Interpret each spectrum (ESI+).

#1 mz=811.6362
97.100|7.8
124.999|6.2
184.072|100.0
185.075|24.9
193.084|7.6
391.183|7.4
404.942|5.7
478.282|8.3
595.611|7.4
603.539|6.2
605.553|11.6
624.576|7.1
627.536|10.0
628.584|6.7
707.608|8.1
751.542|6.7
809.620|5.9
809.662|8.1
Ion formula probably C46H88N2O7P+. Another ion of the same compound would help confirm this. It comes off at 5.0 min.
Peak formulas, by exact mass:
  627.536 C41H71O4+
  193.084 C11H13O3+
  184.072 C5H15NO4P+
  124.999 C2H6O4P+
  97.100 C7H13+

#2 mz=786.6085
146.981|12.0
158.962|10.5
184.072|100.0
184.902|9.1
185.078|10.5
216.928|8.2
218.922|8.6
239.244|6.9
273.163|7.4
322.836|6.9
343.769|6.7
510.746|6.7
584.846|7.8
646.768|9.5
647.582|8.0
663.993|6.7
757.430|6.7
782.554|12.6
Ion formula probably C44H85NO8P+. Likely class: Glycerophospholipids. This scan alone may not settle the call. It comes off at 7.4 min.
Peak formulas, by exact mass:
  273.163 C21H21+
  184.072 C5H15NO4P+

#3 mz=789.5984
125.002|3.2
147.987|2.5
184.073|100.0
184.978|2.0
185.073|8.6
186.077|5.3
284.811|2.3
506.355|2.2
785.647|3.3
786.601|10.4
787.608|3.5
Ion C46H82N2O6P+, likely [M+H]+ of C46H81N2O6P; structure open. Likely class: Sphingolipids. It comes off at 5.8 min.
Peak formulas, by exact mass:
  184.073 C5H15NO4P+

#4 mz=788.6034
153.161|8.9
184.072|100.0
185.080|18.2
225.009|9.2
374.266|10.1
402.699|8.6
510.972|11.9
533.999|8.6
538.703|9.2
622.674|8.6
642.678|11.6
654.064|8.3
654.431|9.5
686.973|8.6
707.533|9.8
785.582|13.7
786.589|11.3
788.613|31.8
Ion formula probably C44H85NO8P+. What was isolated is the M+2 isotope of that ion. It comes off at 4.5 min.

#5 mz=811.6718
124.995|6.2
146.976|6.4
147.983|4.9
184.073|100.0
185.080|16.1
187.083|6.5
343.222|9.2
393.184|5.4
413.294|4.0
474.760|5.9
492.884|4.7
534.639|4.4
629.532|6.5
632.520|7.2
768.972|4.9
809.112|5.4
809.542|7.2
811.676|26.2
Likely the lipid SM 42:3;O2 (C47H91N2O6P, [M+H]+). It comes off at 5.0 min.
Peak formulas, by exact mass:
  629.532 C36H74N2O4P+
  187.083 C4H16N2O4P+

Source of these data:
MS platform: maXis
Study design: Pilot drug metabolism study in healthy human volunteers who received drugs used for CYP phenotype measurement. Urine, fecal and skin samples were collected and analysed by LC-MS, with blood samples at timed points after dosing.
Run type: blank
Dataset: DrugMetabolism
